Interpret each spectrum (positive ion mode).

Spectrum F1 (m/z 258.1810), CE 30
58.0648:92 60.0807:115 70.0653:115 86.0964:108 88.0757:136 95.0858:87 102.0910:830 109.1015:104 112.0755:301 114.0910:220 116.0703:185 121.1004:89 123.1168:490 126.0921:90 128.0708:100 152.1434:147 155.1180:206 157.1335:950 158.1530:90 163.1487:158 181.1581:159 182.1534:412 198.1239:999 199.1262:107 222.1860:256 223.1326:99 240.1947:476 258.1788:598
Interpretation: Best ion formula, uncertain: C12H24N3O3+. This scan alone may not settle the call. (p = 0.75) The spectrum may be mixed. Retention time: 48 s.
Fragment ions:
58.0648 C3H8N+
60.0807 C3H10N+ (C9H14N2O3 lost)
70.0653 C4H8N+ (C8H16N2O3 lost)
86.0964 C5H12N+ (C7H12N2O3 lost)
88.0757 C4H10NO+ (C8H14N2O2 lost)
95.0858 C7H11+ (C5H13N3O3 lost)
102.0910 C5H12NO+ (C7H12N2O2 lost)
109.1015 C8H13+ (C4H11N3O3 lost)
112.0755 C6H10NO+ (C6H14N2O2 lost)
114.0910 C6H12NO+ (C6H12N2O2 lost)
116.0703 C5H10NO2+ (C7H14N2O lost)
121.1004 C9H13+ (C3H11N3O3 lost)
123.1168 C9H15+ (C3H9N3O3 lost)
128.0708 C6H10NO2+ (C6H14N2O lost)
152.1434 C10H18N+ (C2H6N2O3 lost)
155.1180 C8H15N2O+ (C4H9NO2 lost)
157.1335 C8H17N2O+ (C4H7NO2 lost)
158.1530 C9H20NO+ (C3H4N2O2 lost)
182.1534 C11H20NO+ (CH4N2O2 lost)
198.1239 C9H16N3O2+ (C3H8O lost)
258.1788 C12H24N3O3+ precursor

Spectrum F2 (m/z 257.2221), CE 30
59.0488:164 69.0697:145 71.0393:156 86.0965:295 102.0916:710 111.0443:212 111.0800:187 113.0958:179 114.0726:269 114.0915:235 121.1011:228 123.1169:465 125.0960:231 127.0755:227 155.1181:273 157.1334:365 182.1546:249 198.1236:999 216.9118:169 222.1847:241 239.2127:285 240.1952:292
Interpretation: Small ions: 157.1334 C8H17N2O+, 127.0755 C7H11O2+, 125.0960 C8H13O+, 123.1169 C9H15+, 121.1011 C9H13+, 114.0915 C6H12NO+, 113.0958 C7H13O+, 111.0800 C7H11O+, 102.0916 C5H12NO+, 86.0965 C5H12N+, 69.0697 C5H9+, 59.0488 C3H7O+. Often a marker: 86.0965 (leucine or isoleucine immonium); isomers are possible. The spectrum may be mixed. Retention time: 49 s.

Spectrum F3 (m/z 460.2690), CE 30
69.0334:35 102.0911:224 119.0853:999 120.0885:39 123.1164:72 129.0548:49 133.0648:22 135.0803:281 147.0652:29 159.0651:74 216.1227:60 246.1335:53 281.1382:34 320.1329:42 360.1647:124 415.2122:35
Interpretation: Tentative formulas, best first: C26H38NO6+ (80% of fragment height). Assuming C26H38NO6+: fragments: 246.1335 C11H20NO5+, 216.1227 C10H18NO4+, 159.0651 C7H11O4+, 135.0803 C9H11O+, 129.0548 C6H9O3+, 123.1164 C9H15+, 119.0853 C9H11+, 102.0911 C5H12NO+. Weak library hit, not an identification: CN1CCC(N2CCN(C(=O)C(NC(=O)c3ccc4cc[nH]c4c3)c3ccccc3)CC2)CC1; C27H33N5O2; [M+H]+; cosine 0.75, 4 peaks. Retention time: 47 s.

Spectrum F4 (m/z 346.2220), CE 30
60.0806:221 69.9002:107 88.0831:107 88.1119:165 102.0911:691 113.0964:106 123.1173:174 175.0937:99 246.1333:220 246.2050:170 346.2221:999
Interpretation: Best ion formula, uncertain: C17H32NO6+. (p = 0.51). Retention time: 48 s.
Fragment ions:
60.0806 C3H10N+
88.1119 C5H14N+
102.0911 C5H12NO+
113.0964 C7H13O+
123.1173 C9H15+
246.1333 C11H20NO5+ (C6H12O lost)
246.2050 C13H28NO3+ (C4H4O3 lost)
346.2221 C17H32NO6+ precursor

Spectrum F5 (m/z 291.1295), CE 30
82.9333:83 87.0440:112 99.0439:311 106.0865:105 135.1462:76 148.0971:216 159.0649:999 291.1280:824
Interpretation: Small ions: 159.0649 C7H11O4+, 106.0865 C4H12NO2+, 99.0439 C5H7O2+, 87.0440 C4H7O2+. Tentative formulas, best first: C10H19N4O6+ (68% of fragment height). The spectrum may be mixed. Retention time: 49 s.

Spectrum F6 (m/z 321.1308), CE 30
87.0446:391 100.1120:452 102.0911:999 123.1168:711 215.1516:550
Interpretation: Best ion formula, uncertain: C15H22NaO6+. Another ion of the same compound would help confirm this. Some main peaks are unassigned, so the spectrum may be mixed. Retention time: 47 s.

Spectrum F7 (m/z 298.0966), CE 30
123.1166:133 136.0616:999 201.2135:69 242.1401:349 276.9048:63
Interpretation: Ion C11H16N5O3S+, likely [M+H]+ of C11H15N5O3S; structure open. (p = 0.73). Retention time: 46 s.
Fragment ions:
136.0616 C5H6N5+ (C6H10O3S lost)

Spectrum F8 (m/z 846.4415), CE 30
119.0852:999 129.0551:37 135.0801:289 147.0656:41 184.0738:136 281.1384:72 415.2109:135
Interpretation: Best ion formula, uncertain: C48H64NO12+. Another ion of the same compound would help confirm this. (p = 0.70). Retention time: 49 s.
Fragment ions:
119.0852 C9H11+
135.0801 C9H11O+
147.0656 C6H11O4+
281.1384 C15H21O5+
415.2109 C24H31O6+

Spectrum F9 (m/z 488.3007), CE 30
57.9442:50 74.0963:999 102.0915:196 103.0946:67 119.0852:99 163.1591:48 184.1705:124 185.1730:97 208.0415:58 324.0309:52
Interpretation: Best ion formula, uncertain: C28H42NO6+. This scan alone may not settle the call. (p = 0.83). Retention time: 48 s.
Fragment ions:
74.0963 C4H12N+
102.0915 C5H12NO+
119.0852 C9H11+

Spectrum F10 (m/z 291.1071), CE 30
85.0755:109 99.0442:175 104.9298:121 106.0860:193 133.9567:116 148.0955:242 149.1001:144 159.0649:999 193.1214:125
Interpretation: The ion is C12H19O8+. This scan alone may not settle the call. (p = 0.93). Retention time: 50 s.
Fragment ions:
99.0442 C5H7O2+ (C7H12O6 lost)
159.0649 C7H11O4+ (C5H8O4 lost)

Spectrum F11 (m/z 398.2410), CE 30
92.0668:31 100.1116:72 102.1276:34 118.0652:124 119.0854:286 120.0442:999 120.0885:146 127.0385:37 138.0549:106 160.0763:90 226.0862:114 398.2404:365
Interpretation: Best ion formula, uncertain: C21H33N3NaO3+. Another ion of the same compound would help confirm this. (p = 0.80). Retention time: 49 s.
Fragment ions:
100.1116 C6H14N+
118.0652 C8H8N+
119.0854 C9H11+
120.0442 C7H6NO+
138.0549 C7H8NO2+
160.0763 C10H10NO+
398.2404 C21H33N3NaO3+ precursor

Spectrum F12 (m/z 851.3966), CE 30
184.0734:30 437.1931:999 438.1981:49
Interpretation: Best ion formula, uncertain: C48H60NaO12+. (p = 0.62). Retention time: 47 s.
Fragment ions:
437.1931 C24H30NaO6+

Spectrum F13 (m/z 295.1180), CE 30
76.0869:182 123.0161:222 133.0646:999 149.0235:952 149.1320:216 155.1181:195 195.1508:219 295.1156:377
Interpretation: Best ion formula, uncertain: C15H19O6+. This scan alone may not settle the call. (p = 0.88) The spectrum may be mixed. Retention time: 47 s.
Fragment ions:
133.0646 C9H9O+ (C6H10O5 lost)
149.0235 C8H5O3+ (C7H14O3 lost)
149.1320 C11H17+ (C4H2O6 lost)
295.1156 C15H19O6+ precursor

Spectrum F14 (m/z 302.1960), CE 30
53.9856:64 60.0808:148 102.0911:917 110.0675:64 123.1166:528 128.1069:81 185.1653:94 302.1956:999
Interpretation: Tentatively CC1(C)CC(OC(=O)CCC(=O)O)CC(C)(C)N1CCO (C15H27NO5, [M+H]+). (p = 0.62). Retention time: 46 s.
Fragment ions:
60.0808 C3H10N+
102.0911 C5H12NO+
123.1166 C9H15+ (C6H13NO5 lost)
128.1069 C7H14NO+ (C8H14O4 lost)
302.1956 C15H28NO5+ precursor
Possible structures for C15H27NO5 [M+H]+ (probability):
CC1(C)CC(OC(=O)CCC(=O)O)CC(C)(C)N1CCO 0.62
CC1(C)CC(O)CC(C)(C)N1CCOC(=O)CCC(=O)O 0.05
CCON1C(C)(C)CC(OC(=O)CCC(=O)O)CC1(C)C 0.04
CC(O)N1C(C)(C)CC(OC(=O)CCC(=O)O)CC1(C)C 0.03
something else 0.26

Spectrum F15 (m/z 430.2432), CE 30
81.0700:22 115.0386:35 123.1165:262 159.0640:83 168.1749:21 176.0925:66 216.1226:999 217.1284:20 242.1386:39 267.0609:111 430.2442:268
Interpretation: Likely COC(=O)CCC(=O)OCCN1C(C)(C)CC(OC(=O)CCC(=O)OC)CC1(C)C (C21H35NO8, [M+H]+). Class: Carboxylic acids and derivatives. (p = 0.76). Retention time: 46 s.
Fragment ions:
123.1165 C9H15+
159.0640 C7H11O4+ (*CCOC(=O)CCC(=O)OC)
216.1226 C10H18NO4+
430.2442 C21H36NO8+ precursor
Possible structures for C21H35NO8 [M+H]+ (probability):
COC(=O)CCC(=O)OCCN1C(C)(C)CC(OC(=O)CCC(=O)OC)CC1(C)C 0.76
something else 0.24

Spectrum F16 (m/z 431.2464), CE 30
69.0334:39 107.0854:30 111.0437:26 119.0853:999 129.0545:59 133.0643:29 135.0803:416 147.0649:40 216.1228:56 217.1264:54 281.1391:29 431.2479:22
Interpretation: The ion is C21H36NO8+. The selected precursor is its M+1 isotope peak. (p = 0.92). Retention time: 49 s.

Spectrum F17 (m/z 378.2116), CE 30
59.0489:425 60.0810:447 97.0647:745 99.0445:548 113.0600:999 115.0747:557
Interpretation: The ion is C17H32NO8+. This scan alone may not settle the call. (p = 0.96). Retention time: 50 s.
Fragment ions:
59.0489 C3H7O+
97.0647 C6H9O+
99.0445 C5H7O2+
113.0600 C6H9O2+
115.0747 C6H11O2+

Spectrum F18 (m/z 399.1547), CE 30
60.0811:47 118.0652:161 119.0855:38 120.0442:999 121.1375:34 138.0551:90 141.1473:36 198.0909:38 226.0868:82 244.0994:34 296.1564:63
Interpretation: Tentatively Nc1ccccc1C(=O)OCC1OC(n2ccc3ccccc32)C(O)C(O)C1O (C21H22N2O6, [M+H]+). (p = 0.65). Retention time: 46 s.
Fragment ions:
60.0811 C3H10N+
118.0652 C8H8N+
120.0442 C7H6NO+
138.0551 C7H8NO2+
226.0868 C14H12NO2+ (C7H11NO4 lost)
Possible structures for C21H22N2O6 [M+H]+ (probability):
Nc1ccccc1C(=O)OCC1OC(n2ccc3ccccc32)C(O)C(O)C1O 0.65
something else 0.35

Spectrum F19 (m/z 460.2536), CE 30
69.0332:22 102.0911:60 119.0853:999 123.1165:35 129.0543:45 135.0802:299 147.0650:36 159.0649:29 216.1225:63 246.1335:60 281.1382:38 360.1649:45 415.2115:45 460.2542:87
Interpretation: Tentative formulas, best first: C22H38NO9+ (92% of fragment height). Assuming C22H38NO9+: main product ions: 360.1649 C16H26NO8+, 246.1335 C11H20NO5+, 216.1225 C10H18NO4+, 135.0802 C9H11O+, 129.0543 C6H9O3+, 119.0853 C9H11+. The spectrum may be mixed. Retention time: 48 s.

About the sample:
Mass spectrometer: Thermo Orbitrap ID-X Tribrid
Sample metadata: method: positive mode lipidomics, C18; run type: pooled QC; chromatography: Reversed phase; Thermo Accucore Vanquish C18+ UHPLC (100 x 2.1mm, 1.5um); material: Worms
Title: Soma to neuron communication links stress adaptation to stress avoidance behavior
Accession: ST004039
